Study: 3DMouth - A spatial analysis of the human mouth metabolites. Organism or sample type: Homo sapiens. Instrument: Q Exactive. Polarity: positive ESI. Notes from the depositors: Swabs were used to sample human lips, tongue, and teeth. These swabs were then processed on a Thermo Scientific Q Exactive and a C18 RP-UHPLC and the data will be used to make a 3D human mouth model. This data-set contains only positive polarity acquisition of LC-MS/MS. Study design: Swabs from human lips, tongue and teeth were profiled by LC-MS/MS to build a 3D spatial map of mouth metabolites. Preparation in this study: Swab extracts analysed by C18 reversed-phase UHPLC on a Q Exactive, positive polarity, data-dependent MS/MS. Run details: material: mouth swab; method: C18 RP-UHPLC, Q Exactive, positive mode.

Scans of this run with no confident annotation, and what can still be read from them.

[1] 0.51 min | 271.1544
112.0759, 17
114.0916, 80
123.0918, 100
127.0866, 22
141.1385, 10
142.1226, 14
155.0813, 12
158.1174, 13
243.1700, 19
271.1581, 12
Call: Likely formula C15H18N4O ([M+H]+, ion C15H19N4O+).
Possible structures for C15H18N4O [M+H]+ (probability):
1,3-bis(5-amino-2-methylphenyl)urea, Cc1ccc(N)cc1NC(=O)Nc1cc(N)ccc1C: 0.36
1,3-bis(3-amino-4-methylphenyl)urea, Cc1ccc(NC(=O)Nc2ccc(C)c(N)c2)cc1N: 0.09
1,3-bis(3-amino-2-methylphenyl)urea, Cc1c(N)cccc1NC(=O)Nc1cccc(N)c1C: 0.04
not listed: 0.51

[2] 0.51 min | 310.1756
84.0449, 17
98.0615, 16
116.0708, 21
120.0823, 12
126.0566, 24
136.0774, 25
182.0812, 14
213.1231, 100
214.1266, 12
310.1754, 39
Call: Tentatively Pro-Pro-Pro, O=C(O)C1CCCN1C(=O)C1CCCN1C(=O)C1CCCN1 or a related isomer (C15H23N3O4, [M+H]+). A better scan would help confirm this.
Possible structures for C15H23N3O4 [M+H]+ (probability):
Pro-Pro-Pro, O=C(O)C1CCCN1C(=O)C1CCCN1C(=O)C1CCCN1: 0.70
not listed: 0.30

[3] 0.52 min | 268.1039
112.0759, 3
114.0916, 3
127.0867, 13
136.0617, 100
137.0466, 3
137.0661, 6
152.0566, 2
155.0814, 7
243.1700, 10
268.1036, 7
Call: Precursor loses C5H8O4 to 136.0617. [M+H]+ of C10H13N5O4, probably Adenosine, Nc1ncnc2c1ncn2C1OC(CO)C(O)C1O. Likely class: Purine nucleosides.
Possible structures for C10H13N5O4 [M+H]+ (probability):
Adenosine, Nc1ncnc2c1ncn2C1OC(CO)C(O)C1O: 0.75
not listed: 0.25

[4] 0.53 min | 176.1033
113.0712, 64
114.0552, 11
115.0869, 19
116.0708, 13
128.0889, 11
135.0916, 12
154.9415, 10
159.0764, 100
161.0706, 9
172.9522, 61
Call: Precursor loses NH3 to 159.0764. [M+H]+ of C6H13N3O3; best candidate, uncertain: Citrulline, NC(=O)NCCCC(N)C(=O)O. Likely class: Carboxylic acids and derivatives.
Possible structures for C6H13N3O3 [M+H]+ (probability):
Citrulline, NC(=O)NCCCC(N)C(=O)O: 0.64
not listed: 0.36

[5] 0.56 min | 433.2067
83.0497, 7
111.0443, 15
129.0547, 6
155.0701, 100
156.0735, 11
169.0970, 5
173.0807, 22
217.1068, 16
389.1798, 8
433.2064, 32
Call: [M+H]+ of C20H32O10; best candidate, uncertain: 1,4,7,14,17,20-hexaoxacyclohexacosane-8,13,21,26-tetrone, O=C1CCCCC(=O)OCCOCCOC(=O)CCCCC(=O)OCCOCCO1. Likely class: Carboxylic acids and derivatives.
Possible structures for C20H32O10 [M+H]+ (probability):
1,4,7,14,17,20-hexaoxacyclohexacosane-8,13,21,26-tetrone, O=C1CCCCC(=O)OCCOCCOC(=O)CCCCC(=O)OCCOCCO1: 0.67
not listed: 0.33

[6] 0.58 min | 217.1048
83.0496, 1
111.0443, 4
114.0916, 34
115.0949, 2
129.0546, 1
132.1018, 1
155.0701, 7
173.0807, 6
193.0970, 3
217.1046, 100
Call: Fragments with one fitting formula: 114.0916 C6H12NO+. Formula: undetermined. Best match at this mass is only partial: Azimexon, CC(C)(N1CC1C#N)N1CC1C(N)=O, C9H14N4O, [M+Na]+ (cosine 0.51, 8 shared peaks).

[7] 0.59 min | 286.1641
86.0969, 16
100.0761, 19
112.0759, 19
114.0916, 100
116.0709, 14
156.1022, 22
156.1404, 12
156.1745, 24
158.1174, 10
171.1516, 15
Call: Fragments with one fitting formula: 156.1745 C10H22N+, 156.1022 C8H14NO2+, 114.0916 C6H12NO+, 112.0759 C6H10NO+, 100.0761 C5H10NO+. Candidate ion formulas, none certain: C14H24NO5+ (score 0.31, explains 54%). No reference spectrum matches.

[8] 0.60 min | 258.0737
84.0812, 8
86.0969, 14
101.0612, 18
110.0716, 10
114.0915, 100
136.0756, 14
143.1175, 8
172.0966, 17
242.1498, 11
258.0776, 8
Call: [M+K]+ of C9H17NO5; best candidate, uncertain: pantothenic acid, CC(C)(CO)C(O)C(=O)NCCC(=O)O. This ion alone may not settle the call.

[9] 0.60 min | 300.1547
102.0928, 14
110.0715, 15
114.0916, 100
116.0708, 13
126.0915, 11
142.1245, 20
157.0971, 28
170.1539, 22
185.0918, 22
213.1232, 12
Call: Likely formula C13H21N3O5 ([M+H]+, ion C13H22N3O5+). A better scan would help confirm this.
Possible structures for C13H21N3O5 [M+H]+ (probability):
Ser-Pro-Pro, NC(CO)C(=O)N1CCCC1C(=O)N1CCCC1C(=O)O: 0.47
not listed: 0.53

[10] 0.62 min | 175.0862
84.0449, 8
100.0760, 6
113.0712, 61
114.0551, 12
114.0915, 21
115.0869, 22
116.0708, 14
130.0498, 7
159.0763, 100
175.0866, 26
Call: Ion formula probably C10H11N2O+. This ion alone may not settle the call. Some main peaks are unassigned, so the spectrum may be mixed.

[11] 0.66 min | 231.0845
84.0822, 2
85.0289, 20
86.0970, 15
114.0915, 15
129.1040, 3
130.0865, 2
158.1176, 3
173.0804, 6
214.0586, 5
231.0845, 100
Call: Precursor loses NH3 to 214.0586. Likely formula C9H12N4O2 ([M+Na]+, ion C9H12N4NaO2+). A better scan would help confirm this.

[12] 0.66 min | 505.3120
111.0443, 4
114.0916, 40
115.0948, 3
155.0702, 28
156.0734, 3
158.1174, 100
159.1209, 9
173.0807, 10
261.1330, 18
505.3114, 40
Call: Ion formula probably C24H45N2O9+.

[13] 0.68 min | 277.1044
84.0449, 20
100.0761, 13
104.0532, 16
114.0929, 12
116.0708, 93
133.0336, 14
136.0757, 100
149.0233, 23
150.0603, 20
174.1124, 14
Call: Fragments with one fitting formula: 136.0757 C8H10NO+, 116.0708 C5H10NO2+, 100.0761 C5H10NO+, 84.0449 C4H6NO+. Formula: undetermined. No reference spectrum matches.

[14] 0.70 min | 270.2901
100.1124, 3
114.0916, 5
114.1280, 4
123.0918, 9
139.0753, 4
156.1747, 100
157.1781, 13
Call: Ion formula probably C16H36N3+.

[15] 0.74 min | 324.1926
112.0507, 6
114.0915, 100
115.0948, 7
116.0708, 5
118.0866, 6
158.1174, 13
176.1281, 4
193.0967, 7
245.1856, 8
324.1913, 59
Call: Likely formula C16H25N3O4 ([M+H]+, ion C16H26N3O4+).

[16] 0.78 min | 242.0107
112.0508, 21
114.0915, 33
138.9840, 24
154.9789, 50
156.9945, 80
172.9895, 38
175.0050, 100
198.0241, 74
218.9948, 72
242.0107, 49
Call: Likely iron adduct ion: FeC8H12NO4+.

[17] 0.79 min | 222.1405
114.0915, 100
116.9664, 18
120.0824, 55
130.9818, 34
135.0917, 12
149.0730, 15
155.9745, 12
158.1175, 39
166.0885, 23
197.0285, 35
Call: Formula: undetermined. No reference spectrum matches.

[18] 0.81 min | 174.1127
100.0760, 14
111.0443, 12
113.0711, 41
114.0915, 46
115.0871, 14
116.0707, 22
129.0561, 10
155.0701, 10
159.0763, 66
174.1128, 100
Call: Precursor loses C2H7N to 129.0561, C2H4O2 to 114.0915. Ion formula probably C8H16NO3+.

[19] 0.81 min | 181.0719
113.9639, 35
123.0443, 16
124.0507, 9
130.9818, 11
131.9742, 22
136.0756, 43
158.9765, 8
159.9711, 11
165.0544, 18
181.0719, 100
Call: Likely formula C7H8N4O2 ([M+H]+, ion C7H9N4O2+).

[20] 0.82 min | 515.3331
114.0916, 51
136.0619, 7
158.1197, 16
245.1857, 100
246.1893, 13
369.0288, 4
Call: Fragments with one fitting formula: 136.0619 C5H6N5+, 114.0916 C6H12NO+. Formula: undetermined. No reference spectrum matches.

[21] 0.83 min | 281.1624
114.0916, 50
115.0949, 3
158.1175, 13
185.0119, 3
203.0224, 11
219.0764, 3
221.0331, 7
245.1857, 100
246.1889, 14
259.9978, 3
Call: Precursor loses HCl to 245.1857. Fragments with one fitting formula: 114.0916 C6H12NO+. Formula: undetermined. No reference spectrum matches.

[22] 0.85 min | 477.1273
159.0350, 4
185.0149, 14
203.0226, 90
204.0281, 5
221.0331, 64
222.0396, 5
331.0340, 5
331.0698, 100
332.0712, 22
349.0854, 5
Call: Reads as metal adduct ion.

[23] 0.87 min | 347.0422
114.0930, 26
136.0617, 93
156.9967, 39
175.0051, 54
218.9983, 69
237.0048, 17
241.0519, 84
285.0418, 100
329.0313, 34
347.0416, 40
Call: Reads as metal adduct ion.

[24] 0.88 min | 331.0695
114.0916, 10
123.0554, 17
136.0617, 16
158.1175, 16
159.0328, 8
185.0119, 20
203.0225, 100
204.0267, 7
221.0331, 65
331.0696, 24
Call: Precursor loses C6H10O4 to 185.0119. Fragments with one fitting formula: 136.0617 C5H6N5+, 123.0554 C6H7N2O+, 114.0916 C6H12NO+. Candidate ion formulas, none certain: C12H16N2O7P+ (score 0.10, explains 77%). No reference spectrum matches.

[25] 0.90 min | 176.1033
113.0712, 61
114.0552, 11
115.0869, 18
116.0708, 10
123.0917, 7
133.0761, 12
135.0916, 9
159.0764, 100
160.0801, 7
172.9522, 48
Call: Precursor loses NH3 to 159.0764. [M+H]+ of C6H13N3O3; best candidate, uncertain: Citrulline, NC(=O)NCCCC(N)C(=O)O. Likely class: Carboxylic acids and derivatives.
Possible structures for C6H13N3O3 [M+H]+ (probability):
Citrulline, NC(=O)NCCCC(N)C(=O)O: 0.64
not listed: 0.36

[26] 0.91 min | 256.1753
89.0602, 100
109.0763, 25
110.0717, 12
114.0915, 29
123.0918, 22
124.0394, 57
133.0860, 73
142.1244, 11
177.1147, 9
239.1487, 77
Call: Precursor loses NH3 to 239.1487. Ion formula probably C10H26NO6+.

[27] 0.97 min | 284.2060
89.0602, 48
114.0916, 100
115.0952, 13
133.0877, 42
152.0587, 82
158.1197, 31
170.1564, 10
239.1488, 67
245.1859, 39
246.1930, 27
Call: Precursor loses C2H7N to 239.1488. Ion formula probably C12H30NO6+. A better scan would help confirm this.

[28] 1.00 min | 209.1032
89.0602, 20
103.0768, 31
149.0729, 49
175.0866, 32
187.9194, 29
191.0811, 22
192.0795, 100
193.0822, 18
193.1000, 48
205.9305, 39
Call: The ion is C9H13N4O2+. A better scan would help confirm this. Some main peaks are unassigned, so the spectrum may be mixed.

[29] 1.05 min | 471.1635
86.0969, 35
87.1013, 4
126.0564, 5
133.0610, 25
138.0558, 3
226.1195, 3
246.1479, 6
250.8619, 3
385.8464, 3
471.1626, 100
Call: Fragments with one fitting formula: 138.0558 C7H8NO2+, 86.0969 C5H12N+. Formula: undetermined. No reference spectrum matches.

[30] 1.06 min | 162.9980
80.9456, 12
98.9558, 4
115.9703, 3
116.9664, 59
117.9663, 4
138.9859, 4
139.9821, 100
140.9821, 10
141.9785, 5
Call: Reads as inorganic or metal-containing ion.

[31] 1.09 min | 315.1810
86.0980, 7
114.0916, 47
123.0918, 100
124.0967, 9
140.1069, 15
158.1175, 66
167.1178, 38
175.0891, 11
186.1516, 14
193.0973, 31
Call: Fragments with one fitting formula: 123.0918 C7H11N2+, 114.0916 C6H12NO+. Candidate ion formulas, none certain: C17H23N4O2+ (score 0.46, explains 60%). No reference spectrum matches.

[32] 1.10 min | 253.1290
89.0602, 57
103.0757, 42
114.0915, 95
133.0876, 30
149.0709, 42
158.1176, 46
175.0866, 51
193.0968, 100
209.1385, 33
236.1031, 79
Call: Precursor loses NH3 to 236.1031. Fragments with one fitting formula: 158.1176 C8H16NO2+, 114.0915 C6H12NO+, 103.0757 C5H11O2+, 89.0602 C4H9O2+. Formula: undetermined. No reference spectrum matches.

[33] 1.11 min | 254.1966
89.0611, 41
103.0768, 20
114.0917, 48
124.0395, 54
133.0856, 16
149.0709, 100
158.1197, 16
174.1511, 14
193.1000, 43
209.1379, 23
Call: Ion formula probably C11H28NO5+. A better scan would help confirm this.

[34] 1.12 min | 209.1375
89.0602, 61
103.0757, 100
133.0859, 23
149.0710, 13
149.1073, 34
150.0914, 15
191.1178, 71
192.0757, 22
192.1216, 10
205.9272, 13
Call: [M+H]+ of C9H20O5, probably COCCOCCOCCOCCO. Likely class: Organooxygen compounds.
Possible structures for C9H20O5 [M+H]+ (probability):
COCCOCCOCCOCCO: 0.73
not listed: 0.27
